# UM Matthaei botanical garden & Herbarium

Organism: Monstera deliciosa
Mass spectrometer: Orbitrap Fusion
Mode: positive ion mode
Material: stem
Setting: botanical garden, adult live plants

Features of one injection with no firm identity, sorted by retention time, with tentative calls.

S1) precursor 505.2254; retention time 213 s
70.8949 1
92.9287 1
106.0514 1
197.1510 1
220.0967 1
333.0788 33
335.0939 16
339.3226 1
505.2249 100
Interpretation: Tentative composition C21H38NaO12+.
Assigned peaks: 333.0788 = C11H18NaO10+; 335.0939 = C11H20NaO10+; 505.2249 = C21H38NaO12+ precursor
Chance of each structure for C21H38O12 [M+Na]+: CC(C)(O)C1CCC(C)(OC2OC(COC3OCC(O)C(O)C3O)C(O)C(O)C2O)C(O)C1: 0.27; C=CC(C)(CCC(O)C(C)(C)O)OC1OC(COC2OC(CO)C(O)C2O)C(O)C(O)C1O (in silico): 0.03; other: 0.70

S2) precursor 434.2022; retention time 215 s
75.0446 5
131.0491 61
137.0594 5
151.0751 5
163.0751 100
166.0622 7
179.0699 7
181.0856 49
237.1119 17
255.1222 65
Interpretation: Tentatively COc1cc(C=CCO)ccc1OC(CO)COC1OC(CO)C(O)C(O)C1O or a related isomer (C19H28O10, [M+NH4]+).
Assigned peaks: 75.0446 = C3H7O2+; 131.0491 = C9H7O+; 137.0594 = C8H9O2+; 151.0751 = C9H11O2+; 163.0751 = C10H11O2+; 179.0699 = C10H11O3+; 181.0856 = C10H13O3+; 237.1119 = C13H17O4+; 255.1222 = C13H19O5+
Chance of each structure for C19H28O10 [M+NH4]+: COc1cc(C=CCO)ccc1OC(CO)COC1OC(CO)C(O)C(O)C1O: 0.28; COc1cc(C=CCOC(CO)COC2OC(CO)C(O)C(O)C2O)ccc1O: 0.13; other: 0.59

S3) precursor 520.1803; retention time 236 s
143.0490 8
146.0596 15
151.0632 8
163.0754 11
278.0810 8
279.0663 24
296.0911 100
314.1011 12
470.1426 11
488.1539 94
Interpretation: Ion C25H30NO11+, likely [M+H]+ of C25H29NO11; structure open. A better scan would help confirm this.
Assigned peaks: 143.0490 = C10H7O+; 146.0596 = C9H8NO+; 163.0754 = C10H11O2+; 278.0810 = C17H12NO3+; 279.0663 = C17H11O4+; 296.0911 = C17H14NO4+; 314.1011 = C17H16NO5+; 470.1426 = C24H24NO9+ (loss of CH6O2); 488.1539 = C24H26NO10+ (loss of CH4O)

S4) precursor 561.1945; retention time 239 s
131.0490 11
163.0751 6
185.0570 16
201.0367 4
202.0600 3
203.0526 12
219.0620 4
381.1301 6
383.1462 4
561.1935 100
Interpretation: Tentatively COc1cc(C(OC2OC(CO)C(O)C(O)C2O)C(CO)Oc2ccc(C=CCO)cc2OC)ccc1O or a related isomer (C26H34O12, [M+Na]+).
Assigned peaks: 131.0490 = C9H7O+; 163.0751 = C10H11O2+; 185.0570 = C10H10NaO2+; 201.0367 = C6H10NaO6+; 202.0600 = C10H11NaO3+•; 203.0526 = C6H12NaO6+; 219.0620 = C10H12NaO4+; 381.1301 = C20H22NaO6+; 383.1462 = C20H24NaO6+; 561.1935 = C26H34NaO12+ precursor
Chance of each structure for C26H34O12 [M+Na]+: COc1ccc(C(OC2OC(CO)C(O)C(O)C2O)C(CO)Oc2ccc(C=CCO)cc2OC)cc1O: 0.09; COc1cc(C(OC2OC(CO)C(O)C(O)C2O)C(CO)Oc2ccc(C=CCO)cc2OC)ccc1O: 0.08; other: 0.83

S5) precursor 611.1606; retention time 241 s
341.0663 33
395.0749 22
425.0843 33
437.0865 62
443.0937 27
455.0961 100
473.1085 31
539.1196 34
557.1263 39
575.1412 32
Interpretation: Composition C27H31O16+; not identified further.

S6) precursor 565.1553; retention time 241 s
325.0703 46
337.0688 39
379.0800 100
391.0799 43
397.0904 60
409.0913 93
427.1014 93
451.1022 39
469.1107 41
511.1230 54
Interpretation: Composition C26H29O14+; not identified further. Class: Flavonoids.
Assigned peaks: 325.0703 = C18H13O6+; 397.0904 = C21H17O8+; 427.1014 = C22H19O9+; 451.1022 = C24H19O9+; 469.1107 = C24H21O10+ (loss of C2H8O4); 511.1230 = C26H23O11+ (loss of 3 H2O)

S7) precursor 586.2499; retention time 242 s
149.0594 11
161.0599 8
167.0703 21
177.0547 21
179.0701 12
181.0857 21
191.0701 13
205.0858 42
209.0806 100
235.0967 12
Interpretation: Tentatively COc1cc(C=CCO)ccc1OC(CO)C(OC1OC(CO)C(O)C(O)C1O)c1cc(OC)c(O)c(OC)c1 or a related isomer (C27H36O13, [M+NH4]+).
Assigned peaks: 149.0594 = C9H9O2+; 161.0599 = C10H9O2+; 167.0703 = C9H11O3+; 177.0547 = C10H9O3+; 179.0701 = C10H11O3+; 181.0857 = C10H13O3+; 191.0701 = C11H11O3+; 205.0858 = C12H13O3+; 209.0806 = C11H13O4+; 235.0967 = C13H15O4+
Chance of each structure for C27H36O13 [M+NH4]+: COc1cc(C=CCO)ccc1OC(CO)C(OC1OC(CO)C(O)C(O)C1O)c1cc(OC)c(O)c(OC)c1: 0.15; COc1cc(C=CCO)ccc1OC(CO)C(O)c1cc(OC)c(OC2OC(CO)C(O)C(O)C2O)c(OC)c1: 0.07; Guaiacylglycerol beta-sinapyl ether 7-O-glucoside, COc1cc(C(OC2OC(CO)C(O)C(O)C2O)C(CO)Oc2c(OC)cc(C=CCO)cc2OC)ccc1O: 0.04; Citrusin B, COc1cc(C(O)C(CO)Oc2c(OC)cc(C=CCO)cc2OC)ccc1OC1OC(CO)C(O)C(O)C1O: 0.03; other: 0.71

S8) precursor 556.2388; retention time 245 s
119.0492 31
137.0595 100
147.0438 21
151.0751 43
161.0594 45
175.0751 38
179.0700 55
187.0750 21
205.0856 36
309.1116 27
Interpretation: Tentatively COc1cc(C(OC2OC(CO)C(O)C(O)C2O)C(CO)Oc2ccc(C=CCO)cc2OC)ccc1O or a related isomer (C26H34O12, [M+NH4]+).
Assigned peaks: 119.0492 = C8H7O+; 137.0595 = C8H9O2+; 147.0438 = C9H7O2+; 151.0751 = C9H11O2+; 161.0594 = C10H9O2+; 175.0751 = C11H11O2+; 179.0700 = C10H11O3+; 187.0750 = C12H11O2+; 205.0856 = C12H13O3+
Chance of each structure for C26H34O12 [M+NH4]+: Citrusin A, COc1cc(C=CCO)ccc1OC(CO)C(O)c1ccc(OC2OC(CO)C(O)C(O)C2O)c(OC)c1: 0.30; COc1ccc(C(OC2OC(CO)C(O)C(O)C2O)C(CO)Oc2ccc(C=CCO)cc2OC)cc1O: 0.13; COc1cc(C(OC2OC(CO)C(O)C(O)C2O)C(CO)Oc2ccc(C=CCO)cc2OC)ccc1O: 0.11; COc1cc(C(O)C(CO)Oc2ccc(C=CCOC3OC(CO)C(O)C(O)C3O)cc2OC)ccc1O: 0.07; COc1cc(C(O)C(COC2OC(CO)C(O)C(O)C2O)Oc2ccc(C=CCO)cc2OC)ccc1O: 0.07; other: 0.32

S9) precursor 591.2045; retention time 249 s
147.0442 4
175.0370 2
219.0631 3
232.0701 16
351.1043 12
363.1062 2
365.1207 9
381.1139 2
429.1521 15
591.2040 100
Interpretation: Tentatively Citrusin B, COc1cc(C(O)C(CO)Oc2c(OC)cc(C=CCO)cc2OC)ccc1OC1OC(CO)C(O)C(O)C1O or a related isomer (C27H36O13, [M+Na]+). Class: Lignan glycosides.
Assigned peaks: 147.0442 = C9H7O2+; 175.0370 = C8H8NaO3+; 219.0631 = C10H12NaO4+; 232.0701 = C11H13NaO4+•; 351.1043 = C15H20NaO8+; 365.1207 = C16H22NaO8+; 381.1139 = C16H22NaO9+; 429.1521 = C21H26NaO8+; 591.2040 = C27H36NaO13+ precursor
Chance of each structure for C27H36O13 [M+Na]+: Citrusin B, COc1cc(C(O)C(CO)Oc2c(OC)cc(C=CCO)cc2OC)ccc1OC1OC(CO)C(O)C(O)C1O: 0.60; other: 0.40

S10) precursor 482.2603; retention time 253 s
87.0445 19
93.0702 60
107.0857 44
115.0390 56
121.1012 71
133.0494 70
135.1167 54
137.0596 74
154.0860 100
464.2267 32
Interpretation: Composition C21H40NO11+; not identified further. A better scan would help confirm this.
Assigned peaks: 87.0445 = C4H7O2+; 93.0702 = C7H9+; 107.0857 = C8H11+; 115.0390 = C5H7O3+; 121.1012 = C9H13+; 133.0494 = C5H9O4+; 135.1167 = C10H15+; 137.0596 = C8H9O2+; 154.0860 = C8H12NO2+; 464.2267 = C21H36O11+•

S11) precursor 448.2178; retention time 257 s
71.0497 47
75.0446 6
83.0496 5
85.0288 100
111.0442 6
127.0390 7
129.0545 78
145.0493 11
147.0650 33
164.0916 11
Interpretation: Tentatively CC1OC(OC2C(O)C(CO)OC(OCCc3ccccc3)C2O)C(O)C(O)C1O or a related isomer (C20H30O10, [M+NH4]+). Class: Organooxygen compounds.
Assigned peaks: 71.0497 = C4H7O+; 75.0446 = C3H7O2+; 83.0496 = C5H7O+; 85.0288 = C4H5O2+; 111.0442 = C6H7O2+; 127.0390 = C6H7O3+; 129.0545 = C6H9O3+; 145.0493 = C6H9O4+; 147.0650 = C6H11O4+; 164.0916 = C6H14NO4+
Chance of each structure for C20H30O10 [M+NH4]+: 2-Phenylethyl D-rutinoside, CC1OC(OCC2OC(OCCc3ccccc3)C(O)C(O)C2O)C(O)C(O)C1O: 0.30; CC1OC(OC2C(O)C(CO)OC(OCCc3ccccc3)C2O)C(O)C(O)C1O: 0.05; CC1OC(OC2C(OCCc3ccccc3)OC(CO)C(O)C2O)C(O)C(O)C1O: 0.04; other: 0.61

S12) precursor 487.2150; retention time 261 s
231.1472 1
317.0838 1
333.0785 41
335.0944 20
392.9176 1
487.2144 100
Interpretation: Ion C21H36NaO11+, likely [M+Na]+ of C21H36O11; structure open. Class: Fatty Acyls.
Assigned peaks: 333.0785 = C11H18NaO10+; 335.0944 = C11H20NaO10+; 487.2144 = C21H36NaO11+ precursor
Chance of each structure for C21H36O11 [M+Na]+: C=CC(C)(CCC=C(C)CO)OC1OC(COC2OCC(O)C(O)C2O)C(O)C(O)C1O: 0.20; C=CC(C)(CCC=C(C)CO)OC1OC(COC2OCC(O)(CO)C2O)C(O)C(O)C1O: 0.12; C=CC(C)(CCC=C(C)CO)OC1OC(COC2OC(CO)C(O)C2O)C(O)C(O)C1O (in silico): 0.04; other: 0.64

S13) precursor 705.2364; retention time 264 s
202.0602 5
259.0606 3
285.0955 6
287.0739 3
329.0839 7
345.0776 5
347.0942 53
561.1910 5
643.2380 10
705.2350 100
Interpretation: Tentative composition C32H42NaO16+.
Assigned peaks: 202.0602 = C10H11NaO3+•; 259.0606 = C14H11O5+; 285.0955 = C11H18NaO7+; 287.0739 = C10H16NaO8+; 329.0839 = C12H18NaO9+; 345.0776 = C12H18NaO10+; 347.0942 = C12H20NaO10+; 643.2380 = C31H40NaO13+ (loss of CH2O3); 705.2350 = C32H42NaO16+ precursor

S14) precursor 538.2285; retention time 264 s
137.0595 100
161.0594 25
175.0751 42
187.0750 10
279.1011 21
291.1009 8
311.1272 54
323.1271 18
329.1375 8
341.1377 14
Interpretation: Tentatively COc1cc(C2Oc3c(OC)cc(C=CCO)cc3C2COC2OC(CO)C(O)C(O)C2O)ccc1O or a related isomer (C26H32O11, [M+NH4]+). Class: 2-arylbenzofuran flavonoids.
Assigned peaks: 137.0595 = C8H9O2+; 161.0594 = C10H9O2+; 175.0751 = C11H11O2+; 187.0750 = C12H11O2+; 279.1011 = C18H15O3+; 291.1009 = C19H15O3+; 311.1272 = C19H19O4+; 329.1375 = C19H21O5+; 341.1377 = C20H21O5+
Chance of each structure for C26H32O11 [M+NH4]+: Dehydrodiconiferyl alcohol 4-O-beta-D-glucopyranoside, COc1cc(C2Oc3c(OC)cc(C=CCO)cc3C2CO)ccc1OC1OC(CO)C(O)C(O)C1O: 0.30; COc1cc(C2Oc3c(OC)cc(C=CCO)cc3C2COC2OC(CO)C(O)C(O)C2O)ccc1O: 0.05; COc1cc(C2Oc3c(OC)cc(C=CCOC4OC(CO)C(O)C(O)C4O)cc3C2CO)ccc1O: 0.05; other: 0.60

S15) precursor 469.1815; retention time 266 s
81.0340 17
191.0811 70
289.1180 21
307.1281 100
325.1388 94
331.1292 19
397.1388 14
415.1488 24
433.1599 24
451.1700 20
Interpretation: Tentative composition C21H29N2O10+.
Assigned peaks: 81.0340 = C5H5O+; 191.0811 = C10H11N2O2+; 289.1180 = C15H17N2O4+; 307.1281 = C15H19N2O5+; 325.1388 = C15H21N2O6+; 331.1292 = C17H19N2O5+; 397.1388 = C21H21N2O6+ (loss of H8O4); 415.1488 = C21H23N2O7+ (loss of 3 H2O); 433.1599 = C21H25N2O8+ (loss of 2 H2O); 451.1700 = C21H27N2O9+ (loss of H2O)

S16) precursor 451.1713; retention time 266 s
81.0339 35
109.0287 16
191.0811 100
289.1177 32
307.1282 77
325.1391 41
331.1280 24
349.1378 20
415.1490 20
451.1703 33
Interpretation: Precursor loses 2 H2O to 415.1490, C6H10O5 to 289.1177. Ranked ion formulas (unconfirmed): C21H27N2O9+ 0.83. If right, neutral C21H26N2O9, [M+H]+. If C21H27N2O9+: assigned ions: 415.1490 C21H23N2O7+, 349.1378 C17H21N2O6+, 331.1280 C17H19N2O5+, 325.1391 C15H21N2O6+, 307.1282 C15H19N2O5+, 289.1177 C15H17N2O4+, 191.0811 C10H11N2O2+, 109.0287 C6H5O2+, 81.0339 C5H5O+. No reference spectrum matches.

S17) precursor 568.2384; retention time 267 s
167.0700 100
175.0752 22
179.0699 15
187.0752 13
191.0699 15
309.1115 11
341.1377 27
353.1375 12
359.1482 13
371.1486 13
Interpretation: Tentatively Scorzonoside, COc1cc(C2Oc3c(OC)cc(C=CCO)cc3C2CO)cc(OC)c1OC1OC(CO)C(O)C(O)C1O or a related isomer (C27H34O12, [M+NH4]+). Class: 2-arylbenzofuran flavonoids.
Assigned peaks: 167.0700 = C9H11O3+; 175.0752 = C11H11O2+; 179.0699 = C10H11O3+; 187.0752 = C12H11O2+; 191.0699 = C11H11O3+; 309.1115 = C19H17O4+; 341.1377 = C20H21O5+; 359.1482 = C20H23O6+; 371.1486 = C21H23O6+
Chance of each structure for C27H34O12 [M+NH4]+: Scorzonoside, COc1cc(C2Oc3c(OC)cc(C=CCO)cc3C2CO)cc(OC)c1OC1OC(CO)C(O)C(O)C1O: 0.13; COc1cc(C2Oc3c(OC)cc(C=CCO)cc3C2COC2OC(CO)C(O)C(O)C2O)cc(OC)c1O: 0.04; other: 0.83

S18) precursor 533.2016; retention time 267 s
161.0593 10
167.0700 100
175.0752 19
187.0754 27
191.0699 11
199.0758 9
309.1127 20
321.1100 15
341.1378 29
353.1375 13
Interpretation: Tentatively COc1cc(C2Oc3c(OC)cc(C=CCO)cc3C2COC2OC(CO)C(O)C(O)C2O)cc(OC)c1O or a related isomer (C27H34O12, [M+H-H2O]+). Class: 2-arylbenzofuran flavonoids.
Assigned peaks: 161.0593 = C10H9O2+; 167.0700 = C9H11O3+; 175.0752 = C11H11O2+; 187.0754 = C12H11O2+; 191.0699 = C11H11O3+; 199.0758 = C13H11O2+; 309.1127 = C19H17O4+; 341.1378 = C20H21O5+; 353.1375 = C21H21O5+

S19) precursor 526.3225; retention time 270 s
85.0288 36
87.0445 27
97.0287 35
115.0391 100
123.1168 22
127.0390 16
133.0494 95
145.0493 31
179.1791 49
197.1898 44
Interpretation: Tentatively CC(O)CCC1C(C)CC(OC2OC(COC3OCC(O)(CO)C3O)C(O)C(O)C2O)CC1(C)C or a related isomer (C24H44O11, [M+NH4]+).
Assigned peaks: 85.0288 = C4H5O2+; 87.0445 = C4H7O2+; 97.0287 = C5H5O2+; 115.0391 = C5H7O3+; 123.1168 = C9H15+; 127.0390 = C6H7O3+; 133.0494 = C5H9O4+; 145.0493 = C6H9O4+; 179.1791 = C13H23+; 197.1898 = C13H25O+

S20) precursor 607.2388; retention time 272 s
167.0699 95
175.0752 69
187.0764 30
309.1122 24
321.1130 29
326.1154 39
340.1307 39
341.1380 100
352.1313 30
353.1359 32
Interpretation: Tentatively Woorenoside II, COc1cc(C2Oc3c(OC)cc(C=CCOC4OC(CO)C(O)C(O)C4O)cc3C2COC(C)=O)cc(OC)c1OC or a related isomer (C30H38O13, [M+H]+). Class: 2-arylbenzofuran flavonoids.
Assigned peaks: 167.0699 = C9H11O3+; 175.0752 = C11H11O2+; 309.1122 = C19H17O4+; 321.1130 = C20H17O4+; 326.1154 = C19H18O5+•; 340.1307 = C20H20O5+•; 341.1380 = C20H21O5+; 352.1313 = C21H20O5+•

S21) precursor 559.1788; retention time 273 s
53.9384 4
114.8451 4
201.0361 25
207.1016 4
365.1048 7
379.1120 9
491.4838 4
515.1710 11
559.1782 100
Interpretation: Tentative composition C26H32NaO12+.
Assigned peaks: 201.0361 = C6H10NaO6+; 207.1016 = C12H15O3+; 365.1048 = C12H22NaO11+; 559.1782 = C26H32NaO12+ precursor

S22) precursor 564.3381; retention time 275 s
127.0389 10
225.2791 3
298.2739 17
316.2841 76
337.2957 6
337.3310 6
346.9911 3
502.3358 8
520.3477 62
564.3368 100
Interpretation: Tentative composition C27H50NO11+.
Assigned peaks: 127.0389 = C6H7O3+; 298.2739 = C18H36NO2+; 316.2841 = C18H38NO3+; 502.3358 = C26H48NO8+ (loss of CH2O3); 520.3477 = C26H50NO9+ (loss of CO2); 564.3368 = C27H50NO11+ precursor

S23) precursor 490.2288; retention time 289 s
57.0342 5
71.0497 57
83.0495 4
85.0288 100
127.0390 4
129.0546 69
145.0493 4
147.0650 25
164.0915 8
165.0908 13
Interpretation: Tentatively Eugenol rutinoside, C=CCc1ccc(OC2OC(COC3OC(C)C(O)C(O)C3O)C(O)C(O)C2O)c(OC)c1 or a related isomer (C22H32O11, [M+NH4]+).
Assigned peaks: 57.0342 = C3H5O+; 71.0497 = C4H7O+; 83.0495 = C5H7O+; 85.0288 = C4H5O2+; 127.0390 = C6H7O3+; 129.0546 = C6H9O3+; 145.0493 = C6H9O4+; 147.0650 = C6H11O4+; 164.0915 = C6H14NO4+; 165.0908 = C10H13O2+
Chance of each structure for C22H32O11 [M+NH4]+: Eugenol rutinoside, C=CCc1ccc(OC2OC(COC3OC(C)C(O)C(O)C3O)C(O)C(O)C2O)c(OC)c1: 0.35; other: 0.65

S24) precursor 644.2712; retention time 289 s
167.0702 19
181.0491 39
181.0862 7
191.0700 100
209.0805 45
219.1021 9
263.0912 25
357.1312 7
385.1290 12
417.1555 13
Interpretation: Ion C33H42NO12+, likely [M+NH4]+ of C33H38O12; structure open.
Assigned peaks: 167.0702 = C9H11O3+; 181.0491 = C9H9O4+; 181.0862 = C10H13O3+; 191.0700 = C11H11O3+; 209.0805 = C11H13O4+; 219.1021 = C13H15O3+; 263.0912 = C14H15O5+; 385.1290 = C21H21O7+; 417.1555 = C22H25O8+

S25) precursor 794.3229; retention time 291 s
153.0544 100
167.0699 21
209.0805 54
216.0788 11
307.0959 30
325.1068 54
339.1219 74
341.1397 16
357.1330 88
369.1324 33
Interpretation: Tentatively COc1cc(C(O)C(CO)Oc2c(OC)cc(C3OC(c4cc(OC)c(O)c(OC)c4)C4COCC34)cc2OC)ccc1OC1OC(CO)C(O)C(O)C1O or a related isomer (C38H48O17, [M+NH4]+). Class: Lignan glycosides.
Assigned peaks: 153.0544 = C8H9O3+; 167.0699 = C9H11O3+; 209.0805 = C11H13O4+; 216.0788 = C13H12O3+•; 307.0959 = C19H15O4+; 325.1068 = C19H17O5+; 339.1219 = C20H19O5+; 341.1397 = C20H21O5+; 357.1330 = C20H21O6+; 369.1324 = C21H21O6+

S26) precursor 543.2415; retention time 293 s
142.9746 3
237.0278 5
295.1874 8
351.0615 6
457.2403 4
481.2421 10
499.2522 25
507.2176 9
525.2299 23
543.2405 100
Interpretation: Tentative composition C24H40NaO12+. Another ion of the same compound would help confirm this.
Assigned peaks: 295.1874 = C15H28NaO4+; 457.2403 = C21H38NaO9+ (loss of C3H2O3); 481.2421 = C23H38NaO9+ (loss of CH2O3); 499.2522 = C23H40NaO10+ (loss of CO2); 525.2299 = C24H38NaO11+ (loss of H2O); 543.2405 = C24H40NaO12+ precursor

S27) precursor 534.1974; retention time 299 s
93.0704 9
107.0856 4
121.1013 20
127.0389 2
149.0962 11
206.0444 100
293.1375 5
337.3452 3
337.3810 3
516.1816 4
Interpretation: Tentative composition C26H32NO11+. Class: Saccharolipids.
Assigned peaks: 93.0704 = C7H9+; 107.0856 = C8H11+; 121.1013 = C9H13+; 149.0962 = C10H13O+; 206.0444 = C10H8NO4+; 293.1375 = C16H21O5+

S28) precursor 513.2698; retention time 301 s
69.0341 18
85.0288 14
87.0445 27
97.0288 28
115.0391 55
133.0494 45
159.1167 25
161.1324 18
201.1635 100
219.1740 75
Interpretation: Tentative composition C26H41O10+.
Assigned peaks: 69.0341 = C4H5O+; 85.0288 = C4H5O2+; 87.0445 = C4H7O2+; 97.0288 = C5H5O2+; 115.0391 = C5H7O3+; 133.0494 = C5H9O4+; 159.1167 = C12H15+; 161.1324 = C12H17+; 201.1635 = C15H21+; 219.1740 = C15H23O+

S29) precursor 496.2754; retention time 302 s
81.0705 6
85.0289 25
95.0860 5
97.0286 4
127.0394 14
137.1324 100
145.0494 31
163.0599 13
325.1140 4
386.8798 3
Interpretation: Tentatively Jasminoside N, CC(C)=CCCC(C)=CCOC1OC(COC2OC(CO)C(O)C(O)C2O)C(O)C(O)C1O or a related isomer (C22H38O11, [M+NH4]+).
Assigned peaks: 81.0705 = C6H9+; 85.0289 = C4H5O2+; 95.0860 = C7H11+; 97.0286 = C5H5O2+; 127.0394 = C6H7O3+; 137.1324 = C10H17+; 145.0494 = C6H9O4+; 163.0599 = C6H11O5+; 325.1140 = C12H21O10+
Chance of each structure for C22H38O11 [M+NH4]+: Jasminoside N, CC(C)=CCCC(C)=CCOC1OC(COC2OC(CO)C(O)C(O)C2O)C(O)C(O)C1O: 0.12; C=CC(C)(CCC=C(C)C)OC1OC(CO)C(OC2OC(CO)C(O)C(O)C2O)C(O)C1O: 0.09; CC(C)=CCCC(C)=CCOC1OC(CO)C(OC2OC(CO)C(O)C(O)C2O)C(O)C1O: 0.06; C=CC(C)(CCC=C(C)C)OC1OC(COC2OC(CO)C(O)C(O)C2O)C(O)C(O)C1O (in silico): 0.03; other: 0.70

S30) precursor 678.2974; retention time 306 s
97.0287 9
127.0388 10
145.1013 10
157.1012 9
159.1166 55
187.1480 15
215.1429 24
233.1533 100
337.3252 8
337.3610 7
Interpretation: Tentative composition C30H48NO16+.
Assigned peaks: 97.0287 = C5H5O2+; 127.0388 = C6H7O3+; 145.1013 = C11H13+; 157.1012 = C12H13+; 159.1166 = C12H15+; 187.1480 = C14H19+; 215.1429 = C15H19O+; 233.1533 = C15H21O2+
